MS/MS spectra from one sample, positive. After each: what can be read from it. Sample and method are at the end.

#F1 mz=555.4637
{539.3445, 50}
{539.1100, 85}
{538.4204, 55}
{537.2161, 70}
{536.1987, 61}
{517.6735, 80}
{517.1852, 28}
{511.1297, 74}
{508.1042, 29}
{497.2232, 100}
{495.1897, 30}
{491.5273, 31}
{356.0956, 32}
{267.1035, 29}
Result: Ion formula probably C33H63O6+. Much of the strong signal is not assigned to this ion. tR 9.4 min.

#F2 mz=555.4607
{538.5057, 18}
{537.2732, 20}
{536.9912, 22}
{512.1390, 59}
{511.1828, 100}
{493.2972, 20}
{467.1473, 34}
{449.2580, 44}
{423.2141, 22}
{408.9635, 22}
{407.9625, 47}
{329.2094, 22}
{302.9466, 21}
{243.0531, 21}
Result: Ion formula probably C33H63O6+. A better scan would help confirm this. Much of the strong signal is not assigned to this ion. tR 17.2 min.

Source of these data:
Sample origin: Fungi
MS platform: amaZon X
Study design: Crude extracts of many fungal strains isolated from plant root endosphere were profiled by UPLC-ESI-MS/MS for chemotaxonomy. Each run is a different strain in pure culture.
Preparation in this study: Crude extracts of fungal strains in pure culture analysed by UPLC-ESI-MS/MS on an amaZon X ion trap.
Material: crude extract of pure fungal culture
Setting: root endosphere isolate
Method: UPLC-ESI-MS/MS, amaZon X
Project: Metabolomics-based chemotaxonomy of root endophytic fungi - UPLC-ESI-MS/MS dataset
Tags: Endophytes, Fungi
Repository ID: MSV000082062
